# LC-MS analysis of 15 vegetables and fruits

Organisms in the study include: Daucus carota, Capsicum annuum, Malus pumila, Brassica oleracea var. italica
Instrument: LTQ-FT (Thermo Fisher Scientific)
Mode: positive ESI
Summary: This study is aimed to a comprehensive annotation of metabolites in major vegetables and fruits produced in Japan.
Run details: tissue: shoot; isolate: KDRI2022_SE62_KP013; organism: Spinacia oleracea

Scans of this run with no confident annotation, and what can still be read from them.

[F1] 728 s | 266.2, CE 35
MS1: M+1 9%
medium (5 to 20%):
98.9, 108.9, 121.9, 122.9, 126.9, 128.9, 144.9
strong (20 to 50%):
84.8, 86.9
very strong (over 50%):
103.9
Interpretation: Tentative composition C11H24NO6+. This spectrum alone may not be enough to confirm it.

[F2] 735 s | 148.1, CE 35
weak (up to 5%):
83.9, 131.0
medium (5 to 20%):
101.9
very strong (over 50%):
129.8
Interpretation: Tentative composition C5H10NO4+. This spectrum alone may not be enough to confirm it.

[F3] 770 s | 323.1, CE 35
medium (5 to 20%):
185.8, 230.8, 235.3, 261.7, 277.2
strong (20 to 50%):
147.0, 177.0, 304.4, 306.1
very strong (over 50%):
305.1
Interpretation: Tentative composition C13H16NaO8+. This spectrum alone may not be enough to confirm it.

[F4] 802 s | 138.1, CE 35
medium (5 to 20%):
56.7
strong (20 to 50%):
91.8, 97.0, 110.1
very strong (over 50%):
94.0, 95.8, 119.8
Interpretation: Tentative composition C7H8NO2+. This spectrum alone may not be enough to confirm it.

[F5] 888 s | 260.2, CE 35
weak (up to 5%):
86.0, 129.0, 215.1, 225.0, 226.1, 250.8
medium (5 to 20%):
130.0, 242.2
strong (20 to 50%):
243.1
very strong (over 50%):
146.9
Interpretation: Tentative composition C11H22N3O4+. This spectrum alone may not be enough to confirm it.

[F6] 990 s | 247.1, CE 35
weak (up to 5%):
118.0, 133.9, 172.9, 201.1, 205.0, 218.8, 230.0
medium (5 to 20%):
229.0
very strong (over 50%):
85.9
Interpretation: Tentative composition C10H19N2O5+. This spectrum alone may not be enough to confirm it.

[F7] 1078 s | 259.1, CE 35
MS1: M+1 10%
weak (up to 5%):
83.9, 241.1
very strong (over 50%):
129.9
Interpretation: Tentative composition C10H15N2O6+. This spectrum alone may not be enough to confirm it.

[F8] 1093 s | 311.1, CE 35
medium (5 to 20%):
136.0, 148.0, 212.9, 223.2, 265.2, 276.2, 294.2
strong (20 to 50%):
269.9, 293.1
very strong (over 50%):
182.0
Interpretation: Tentative composition C14H19N2O6+. This spectrum alone may not be enough to confirm it.

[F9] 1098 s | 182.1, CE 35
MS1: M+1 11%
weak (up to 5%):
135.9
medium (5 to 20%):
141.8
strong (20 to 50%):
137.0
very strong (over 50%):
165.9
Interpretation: Tentative composition C9H12NO3+. This spectrum alone may not be enough to confirm it.

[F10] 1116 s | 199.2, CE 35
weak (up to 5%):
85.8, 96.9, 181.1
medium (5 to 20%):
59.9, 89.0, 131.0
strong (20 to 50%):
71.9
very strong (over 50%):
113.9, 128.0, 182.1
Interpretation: Tentative composition C10H23N4+. This spectrum alone may not be enough to confirm it.

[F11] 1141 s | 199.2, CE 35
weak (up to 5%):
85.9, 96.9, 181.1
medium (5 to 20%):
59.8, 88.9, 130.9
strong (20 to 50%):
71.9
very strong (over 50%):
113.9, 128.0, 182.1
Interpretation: Tentative composition C10H23N4+. This spectrum alone may not be enough to confirm it.

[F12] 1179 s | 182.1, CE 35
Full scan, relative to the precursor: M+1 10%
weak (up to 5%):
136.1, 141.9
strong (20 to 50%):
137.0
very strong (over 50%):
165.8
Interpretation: Tentative composition C9H12NO3+. This spectrum alone may not be enough to confirm it.

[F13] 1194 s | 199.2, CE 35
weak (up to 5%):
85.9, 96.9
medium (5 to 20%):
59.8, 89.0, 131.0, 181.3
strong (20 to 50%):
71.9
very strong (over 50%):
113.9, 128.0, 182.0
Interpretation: Tentative composition C10H23N4+. This spectrum alone may not be enough to confirm it.

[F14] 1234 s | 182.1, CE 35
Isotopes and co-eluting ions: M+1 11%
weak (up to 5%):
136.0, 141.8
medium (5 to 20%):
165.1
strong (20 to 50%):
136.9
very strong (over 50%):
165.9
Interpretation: Tentative composition C9H12NO3+. This spectrum alone may not be enough to confirm it.

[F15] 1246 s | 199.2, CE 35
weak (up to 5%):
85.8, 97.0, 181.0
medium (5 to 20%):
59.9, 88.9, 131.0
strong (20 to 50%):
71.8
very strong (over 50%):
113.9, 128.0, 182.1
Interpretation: Tentative composition C10H23N4+. This spectrum alone may not be enough to confirm it.

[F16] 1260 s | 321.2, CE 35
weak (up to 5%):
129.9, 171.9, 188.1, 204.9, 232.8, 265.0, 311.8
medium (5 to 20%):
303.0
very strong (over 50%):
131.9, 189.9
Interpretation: Tentative composition C13H25N2O7+. This spectrum alone may not be enough to confirm it.

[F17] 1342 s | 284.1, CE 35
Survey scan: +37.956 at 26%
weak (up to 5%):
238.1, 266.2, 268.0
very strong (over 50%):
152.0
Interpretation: Tentative composition C10H14N5O5+. This spectrum alone may not be enough to confirm it.

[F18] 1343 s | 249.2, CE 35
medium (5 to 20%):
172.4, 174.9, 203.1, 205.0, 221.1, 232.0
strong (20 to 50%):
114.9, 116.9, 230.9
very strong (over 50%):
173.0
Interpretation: Tentative composition C13H29O4+. This spectrum alone may not be enough to confirm it.

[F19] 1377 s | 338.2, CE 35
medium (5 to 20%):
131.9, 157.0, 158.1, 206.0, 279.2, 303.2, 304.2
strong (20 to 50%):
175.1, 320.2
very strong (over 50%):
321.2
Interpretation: Tentative composition C14H28NO8+. This spectrum alone may not be enough to confirm it.

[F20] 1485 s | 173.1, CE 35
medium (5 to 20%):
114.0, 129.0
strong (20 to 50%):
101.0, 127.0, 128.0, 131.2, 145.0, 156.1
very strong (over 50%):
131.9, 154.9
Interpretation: Tentative composition C8H17N2O2+. This spectrum alone may not be enough to confirm it.

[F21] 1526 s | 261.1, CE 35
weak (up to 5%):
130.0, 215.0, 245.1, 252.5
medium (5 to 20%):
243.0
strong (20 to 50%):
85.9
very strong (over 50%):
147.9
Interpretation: Tentative composition C11H21N2O5+. This spectrum alone may not be enough to confirm it.

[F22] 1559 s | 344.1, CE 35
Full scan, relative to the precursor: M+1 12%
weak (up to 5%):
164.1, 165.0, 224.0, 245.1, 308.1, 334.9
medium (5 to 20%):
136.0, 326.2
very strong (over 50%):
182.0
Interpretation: Tentative composition C15H22NO8+. This spectrum alone may not be enough to confirm it.

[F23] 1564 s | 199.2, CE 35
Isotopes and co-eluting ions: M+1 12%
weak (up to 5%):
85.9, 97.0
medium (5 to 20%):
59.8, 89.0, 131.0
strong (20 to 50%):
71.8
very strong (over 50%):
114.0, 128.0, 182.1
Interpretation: Tentative composition C10H23N4+. This spectrum alone may not be enough to confirm it.

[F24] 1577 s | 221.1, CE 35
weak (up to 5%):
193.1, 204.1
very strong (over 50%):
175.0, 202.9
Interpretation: Tentative composition C11H13N2O3+. This spectrum alone may not be enough to confirm it.

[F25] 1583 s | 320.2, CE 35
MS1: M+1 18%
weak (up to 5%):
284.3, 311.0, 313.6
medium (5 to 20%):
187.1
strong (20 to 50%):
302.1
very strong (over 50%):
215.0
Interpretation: Tentative composition C13H26N3O6+. This spectrum alone may not be enough to confirm it.

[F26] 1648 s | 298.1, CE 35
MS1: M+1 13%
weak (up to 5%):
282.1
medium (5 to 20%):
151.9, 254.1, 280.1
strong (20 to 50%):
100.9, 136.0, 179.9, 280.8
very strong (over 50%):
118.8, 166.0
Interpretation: Tentative composition C11H24NO8+. This spectrum alone may not be enough to confirm it.

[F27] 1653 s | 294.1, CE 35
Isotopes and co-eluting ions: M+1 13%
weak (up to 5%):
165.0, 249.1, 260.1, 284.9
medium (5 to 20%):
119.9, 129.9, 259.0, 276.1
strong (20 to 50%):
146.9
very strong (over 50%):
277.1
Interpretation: Tentative composition C14H20N3O4+. This spectrum alone may not be enough to confirm it.

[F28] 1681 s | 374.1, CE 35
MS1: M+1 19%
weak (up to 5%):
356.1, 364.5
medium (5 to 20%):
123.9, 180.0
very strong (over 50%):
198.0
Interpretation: Tentative composition C15H20NO10+. This spectrum alone may not be enough to confirm it.

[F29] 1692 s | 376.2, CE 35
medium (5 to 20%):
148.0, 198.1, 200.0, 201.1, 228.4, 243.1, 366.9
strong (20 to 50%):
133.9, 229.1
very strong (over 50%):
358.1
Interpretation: Tentative composition C15H26N3O8+. This spectrum alone may not be enough to confirm it.

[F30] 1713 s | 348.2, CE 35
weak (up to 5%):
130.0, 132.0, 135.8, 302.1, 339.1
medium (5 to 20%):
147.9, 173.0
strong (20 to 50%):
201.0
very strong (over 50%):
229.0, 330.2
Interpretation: Tentative composition C14H26N3O7+. This spectrum alone may not be enough to confirm it.
